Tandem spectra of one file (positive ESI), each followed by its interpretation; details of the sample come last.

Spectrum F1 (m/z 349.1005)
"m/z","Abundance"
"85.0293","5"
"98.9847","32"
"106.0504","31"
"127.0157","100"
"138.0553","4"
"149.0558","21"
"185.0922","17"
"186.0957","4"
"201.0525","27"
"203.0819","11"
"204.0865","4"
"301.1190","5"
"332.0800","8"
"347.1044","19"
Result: Fragments with one fitting formula: 106.0504 C3H8NO3+. Ranked ion formulas (unconfirmed): C11H22KN2O8+ 0.31; C14H18N2NaO7+ 0.23; C9H22N2O10P+ 0.14. Elutes at 3.8 min.

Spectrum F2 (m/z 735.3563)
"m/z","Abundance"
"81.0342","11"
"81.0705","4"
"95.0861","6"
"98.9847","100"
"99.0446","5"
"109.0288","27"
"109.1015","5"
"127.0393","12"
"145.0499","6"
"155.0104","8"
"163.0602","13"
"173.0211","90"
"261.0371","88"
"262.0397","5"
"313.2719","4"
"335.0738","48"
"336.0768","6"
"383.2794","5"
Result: [M+H]+ of C31H59O17P; a weak lead is LPIM1(16:0/0:0), CCCCCCCCCCCCCCCC(=O)OCC(O)COP(=O)(O)OC1C(O)C(O)C(O)C(O)C1OC1OC(CO)C(O)C(O)C1O or something close to it. Class: Glycerophospholipids. Estimated probability 0.51. Elutes at 3.5 min.
Peaks:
- m/z 383.2794 C22H39O5+
- m/z 335.0738 C9H20O11P+
- m/z 261.0371 C6H14O9P+
- m/z 173.0211 C3H10O6P+
- m/z 163.0602 C6H11O5+
- m/z 155.0104 C3H8O5P+
- m/z 145.0499 C6H9O4+
- m/z 127.0393 C6H7O3+
- m/z 109.1015 C8H13+
- m/z 109.0288 C6H5O2+
- m/z 99.0446 C5H7O2+
- m/z 98.9847 H4O4P+
- m/z 95.0861 C7H11+
- m/z 81.0705 C6H9+
- m/z 81.0342 C5H5O+
Chance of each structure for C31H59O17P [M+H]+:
- LPIM1(16:0/0:0), CCCCCCCCCCCCCCCC(=O)OCC(O)COP(=O)(O)OC1C(O)C(O)C(O)C(O)C1OC1OC(CO)C(O)C(O)C1O: 0.29
- other: 0.71

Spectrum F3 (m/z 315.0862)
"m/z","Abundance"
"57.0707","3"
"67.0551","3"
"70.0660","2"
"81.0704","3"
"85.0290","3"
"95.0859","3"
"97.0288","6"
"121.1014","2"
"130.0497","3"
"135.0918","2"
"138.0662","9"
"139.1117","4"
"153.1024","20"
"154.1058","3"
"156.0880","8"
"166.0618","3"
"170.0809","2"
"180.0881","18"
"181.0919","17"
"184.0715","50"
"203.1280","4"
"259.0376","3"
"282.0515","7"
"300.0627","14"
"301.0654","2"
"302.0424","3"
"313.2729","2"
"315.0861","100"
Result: Fragments with one fitting formula: 153.1024 C8H13N2O+, 138.0662 C6H8N3O+, 97.0288 C5H5O2+, 95.0859 C7H11+, 85.0290 C4H5O2+, 81.0704 C6H9+. Elutes at 3.6 min.

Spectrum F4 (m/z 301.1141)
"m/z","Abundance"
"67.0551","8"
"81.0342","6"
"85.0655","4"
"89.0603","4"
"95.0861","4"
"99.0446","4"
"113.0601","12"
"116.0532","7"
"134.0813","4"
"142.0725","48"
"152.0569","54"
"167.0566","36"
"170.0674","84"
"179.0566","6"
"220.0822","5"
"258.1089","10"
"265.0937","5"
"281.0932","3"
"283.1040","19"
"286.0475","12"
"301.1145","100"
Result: Losses from the precursor: H2O to 283.1040, HNCO to 258.1089. Fragments with one fitting formula: 167.0566 C6H7N4O2+, 99.0446 C5H7O2+. Elutes at 3.5 min.

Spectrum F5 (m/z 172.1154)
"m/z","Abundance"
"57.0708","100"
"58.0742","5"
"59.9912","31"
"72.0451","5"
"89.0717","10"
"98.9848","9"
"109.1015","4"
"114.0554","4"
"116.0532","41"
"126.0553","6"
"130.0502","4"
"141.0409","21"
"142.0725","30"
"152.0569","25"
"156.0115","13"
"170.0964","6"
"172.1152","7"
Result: Best ion formula, uncertain: C9H18NS+. The call may need more than this one scan. Estimated probability 0.84. Elutes at 3.6 min.
Peaks:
- m/z 172.1152 precursor
- m/z 116.0532 C5H10NS+ loss of C4H8
- m/z 109.1015 C8H13+ loss of CH5NS
- m/z 59.9912 CH2NS+
- m/z 57.0708 C4H9+
Chance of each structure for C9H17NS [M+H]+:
- CC(C)CCCCCN=C=S (in silico): 0.11
- 1-isothiocyanato-2,4,4-trimethylpentane, CC(CN=C=S)CC(C)(C)C: 0.07
- 2-isothiocyanato-2,4,4-trimethylpentane, CC(C)(C)CC(C)(C)N=C=S: 0.05
- other: 0.77

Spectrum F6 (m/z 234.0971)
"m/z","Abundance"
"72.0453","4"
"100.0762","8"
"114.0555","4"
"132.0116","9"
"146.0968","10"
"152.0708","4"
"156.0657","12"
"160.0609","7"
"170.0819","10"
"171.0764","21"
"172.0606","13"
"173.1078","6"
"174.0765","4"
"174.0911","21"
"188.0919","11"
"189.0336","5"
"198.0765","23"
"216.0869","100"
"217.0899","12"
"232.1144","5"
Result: Losses from the precursor: H2O to 216.0869, 2 H2O to 198.0765, CH2O2 to 188.0919, CH2O2 + H2O to 170.0819. Fragments with one fitting formula: 172.0606 C7H10NO4+, 171.0764 C7H11N2O3+, 170.0819 C8H12NO3+, 160.0609 C6H10NO4+, 156.0657 C7H10NO3+, 100.0762 C5H10NO+. Elutes at 3.6 min.

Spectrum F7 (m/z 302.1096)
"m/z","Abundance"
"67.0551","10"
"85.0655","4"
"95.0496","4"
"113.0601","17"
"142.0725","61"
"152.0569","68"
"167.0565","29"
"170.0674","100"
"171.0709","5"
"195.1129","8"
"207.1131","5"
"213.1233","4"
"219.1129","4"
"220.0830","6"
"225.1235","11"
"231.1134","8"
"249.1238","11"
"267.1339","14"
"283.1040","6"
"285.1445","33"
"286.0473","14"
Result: Losses from the precursor: C5H8O4 to 170.0674. Fragments with one fitting formula: 167.0565 C6H7N4O2+, 113.0601 C6H9O2+. Ranked ion formulas (unconfirmed): C10H16N5O6+ 0.31. Elutes at 3.7 min.

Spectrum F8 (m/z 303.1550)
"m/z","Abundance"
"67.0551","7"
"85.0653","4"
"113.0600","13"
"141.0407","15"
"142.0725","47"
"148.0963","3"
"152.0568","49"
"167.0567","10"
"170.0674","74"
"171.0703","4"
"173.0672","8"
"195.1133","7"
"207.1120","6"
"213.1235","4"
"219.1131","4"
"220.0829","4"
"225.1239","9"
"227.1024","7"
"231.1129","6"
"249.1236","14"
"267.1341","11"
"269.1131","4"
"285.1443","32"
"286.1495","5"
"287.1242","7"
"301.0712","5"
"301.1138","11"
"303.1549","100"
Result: Best ion formula, uncertain: C13H23N2O6+. The call may need more than this one scan. Elutes at 3.8 min.

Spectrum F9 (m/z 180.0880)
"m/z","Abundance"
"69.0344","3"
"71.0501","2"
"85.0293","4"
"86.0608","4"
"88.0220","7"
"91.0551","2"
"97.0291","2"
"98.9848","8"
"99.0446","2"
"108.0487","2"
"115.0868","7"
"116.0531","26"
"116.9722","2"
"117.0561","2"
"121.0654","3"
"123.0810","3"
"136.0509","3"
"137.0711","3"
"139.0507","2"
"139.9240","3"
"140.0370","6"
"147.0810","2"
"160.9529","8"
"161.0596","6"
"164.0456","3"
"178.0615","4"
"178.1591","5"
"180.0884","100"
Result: Fragments with one fitting formula: 139.0507 C6H7N2O2+, 137.0711 C7H9N2O+, 123.0810 C8H11O+, 121.0654 C8H9O+, 115.0868 C5H11N2O+. Elutes at 3.6 min.

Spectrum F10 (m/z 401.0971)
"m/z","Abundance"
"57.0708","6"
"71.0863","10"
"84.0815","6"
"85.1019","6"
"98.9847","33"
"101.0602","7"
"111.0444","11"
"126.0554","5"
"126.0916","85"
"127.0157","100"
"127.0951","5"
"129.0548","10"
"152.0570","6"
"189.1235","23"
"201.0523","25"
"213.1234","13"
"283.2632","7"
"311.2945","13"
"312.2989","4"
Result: Fragments with one fitting formula: 129.0548 C6H9O3+, 126.0916 C7H12NO+, 111.0444 C6H7O2+, 101.0602 C5H9O2+, 85.1019 C6H13+. Elutes at 3.5 min.

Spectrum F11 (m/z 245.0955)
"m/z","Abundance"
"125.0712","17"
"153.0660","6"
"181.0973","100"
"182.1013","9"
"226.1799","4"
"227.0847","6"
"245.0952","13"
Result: [M+H]+ of C10H16N2O3S; a weak lead is Cyclo(L-Pro-OMet), C[S+]([O-])CCC1NC(=O)C2CCCN2C1=O or something close to it. Class: Carboxylic acids and derivatives. Estimated probability 0.59. Elutes at 3.7 min.
Peaks:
- m/z 245.0952 precursor
- m/z 227.0847 C10H15N2O2S+ loss of H2O
- m/z 181.0973 C9H13N2O2+ loss of CH4OS
- m/z 153.0660 C7H9N2O2+ loss of C3H8OS
- m/z 125.0712 C6H9N2O+
Chance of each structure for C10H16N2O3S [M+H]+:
- Cyclo(L-Pro-OMet), C[S+]([O-])CCC1NC(=O)C2CCCN2C1=O: 0.59
- other: 0.41

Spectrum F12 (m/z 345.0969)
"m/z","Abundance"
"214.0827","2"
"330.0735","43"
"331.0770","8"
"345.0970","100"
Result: [M+H]+ of C18H16O7; probably Eupatilin, COc1ccc(-c2cc(=O)c3c(O)c(OC)c(O)cc3o2)cc1OC or a near isomer. Class: Flavonoids. Estimated probability 0.77. Elutes at 3.8 min.
Peaks:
- m/z 345.0970 precursor
- m/z 330.0735 C17H14O7+•
Chance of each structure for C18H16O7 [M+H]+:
- Eupatilin, COc1ccc(-c2cc(=O)c3c(O)c(OC)c(O)cc3o2)cc1OC: 0.25
- Cirsilineol, COc1cc(-c2cc(=O)c3c(O)c(OC)c(OC)cc3o2)ccc1O: 0.04
- other: 0.71

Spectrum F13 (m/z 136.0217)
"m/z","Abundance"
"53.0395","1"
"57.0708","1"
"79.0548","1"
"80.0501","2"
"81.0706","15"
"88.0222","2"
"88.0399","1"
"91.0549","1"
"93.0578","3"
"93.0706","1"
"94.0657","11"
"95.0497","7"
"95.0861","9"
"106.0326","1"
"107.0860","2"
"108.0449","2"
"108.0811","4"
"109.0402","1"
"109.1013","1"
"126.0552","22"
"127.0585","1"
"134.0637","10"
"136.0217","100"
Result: Best ion formula, uncertain: C7H6NS+. The call may need more than this one scan. Elutes at 3.8 min.

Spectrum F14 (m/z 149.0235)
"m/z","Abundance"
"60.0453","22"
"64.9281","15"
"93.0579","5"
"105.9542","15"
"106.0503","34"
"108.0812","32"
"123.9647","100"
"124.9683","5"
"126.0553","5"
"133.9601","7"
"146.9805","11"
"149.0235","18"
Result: Best ion formula, uncertain: C8H5O3+. Possibly formed in the source. Much of the strong signal is not assigned to this ion. Elutes at 3.6 min.

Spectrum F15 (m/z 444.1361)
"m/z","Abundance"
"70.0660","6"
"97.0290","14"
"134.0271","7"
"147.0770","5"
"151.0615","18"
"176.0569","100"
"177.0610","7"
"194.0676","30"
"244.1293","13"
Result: Fragments with one fitting formula: 151.0615 C6H7N4O+, 97.0290 C5H5O2+. Ranked ion formulas (unconfirmed): C16H22N5O10+ 0.36. Elutes at 3.6 min.

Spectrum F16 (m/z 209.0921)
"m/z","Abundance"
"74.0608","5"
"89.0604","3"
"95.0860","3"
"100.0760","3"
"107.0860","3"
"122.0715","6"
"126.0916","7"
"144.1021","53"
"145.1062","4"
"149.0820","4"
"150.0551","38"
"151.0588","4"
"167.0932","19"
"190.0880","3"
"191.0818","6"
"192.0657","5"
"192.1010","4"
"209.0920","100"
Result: C10H13N2O3+; most likely C10H12N2O3 as [M+H]+. No structure assigned. Elutes at 3.6 min.

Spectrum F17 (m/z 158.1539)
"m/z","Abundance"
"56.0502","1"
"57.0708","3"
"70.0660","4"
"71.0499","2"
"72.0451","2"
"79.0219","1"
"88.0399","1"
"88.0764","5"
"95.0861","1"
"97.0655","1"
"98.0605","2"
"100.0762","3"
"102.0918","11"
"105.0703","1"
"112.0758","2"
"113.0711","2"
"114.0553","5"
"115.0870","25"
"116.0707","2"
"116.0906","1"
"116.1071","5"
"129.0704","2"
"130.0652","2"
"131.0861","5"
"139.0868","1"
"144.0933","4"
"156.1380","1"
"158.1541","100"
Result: C9H20NO+; most likely C9H19NO as [M+H]+. No structure assigned. Elutes at 3.6 min.

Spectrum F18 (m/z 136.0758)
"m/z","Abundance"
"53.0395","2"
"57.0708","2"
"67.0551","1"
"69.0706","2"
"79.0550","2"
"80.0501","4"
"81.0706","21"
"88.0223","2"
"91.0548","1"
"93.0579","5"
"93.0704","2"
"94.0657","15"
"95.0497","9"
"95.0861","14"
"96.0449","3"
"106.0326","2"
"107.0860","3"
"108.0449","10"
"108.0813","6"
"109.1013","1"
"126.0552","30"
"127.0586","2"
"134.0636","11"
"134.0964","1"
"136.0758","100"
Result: Ion formula C8H10NO+; adduct and structure open. Estimated probability 0.98. Elutes at 3.6 min.
Peaks:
- m/z 136.0758 precursor
- m/z 108.0813 C7H10N+ loss of CO
- m/z 108.0449 C6H6NO+ loss of C2H4
- m/z 96.0449 C5H6NO+ loss of C3H4
- m/z 95.0497 C6H7O+ loss of C2H3N
- m/z 94.0657 C6H8N+ loss of C2H2O
- m/z 93.0704 C7H9+ loss of HNCO
- m/z 93.0579 C6H7N+•
- m/z 91.0548 C7H7+ loss of CH3NO
- m/z 81.0706 C6H9+ loss of C2HNO
- m/z 80.0501 C5H6N+ loss of C3H4O
- m/z 79.0550 C6H7+ loss of C2H3NO
- m/z 69.0706 C5H9+ loss of C3HNO
- m/z 67.0551 C5H7+ loss of C3H3NO
- m/z 53.0395 C4H5+ loss of C4H5NO

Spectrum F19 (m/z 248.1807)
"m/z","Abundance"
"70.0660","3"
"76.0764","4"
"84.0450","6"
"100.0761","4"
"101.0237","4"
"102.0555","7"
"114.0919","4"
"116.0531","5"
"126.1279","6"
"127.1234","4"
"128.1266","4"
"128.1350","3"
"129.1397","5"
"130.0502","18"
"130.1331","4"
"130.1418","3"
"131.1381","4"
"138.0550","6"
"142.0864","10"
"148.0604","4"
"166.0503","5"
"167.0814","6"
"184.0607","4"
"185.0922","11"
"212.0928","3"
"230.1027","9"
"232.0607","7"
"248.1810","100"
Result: Fragments with one fitting formula: 127.1234 C7H15N2+, 126.1279 C8H16N+, 114.0919 C6H12NO+, 100.0761 C5H10NO+. Elutes at 3.6 min.

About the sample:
Source: Streptomyces nojiriensis
Mass spectrometer: Q Exactive HF
Preparation in this study: Culture extract analysed by LC-MS/MS on a Q Exactive HF; HPLC with UV detection at 310 and 420 nm; molecular networking on GNPS.
Genotype: wild type
Strain: JCM 3382
Material: culture extract
Genome: CP071139
Title: LC-MS/MS analaysis of Streptomyces nojiriensis JCM 3382 for secondary metabolite screening
Repository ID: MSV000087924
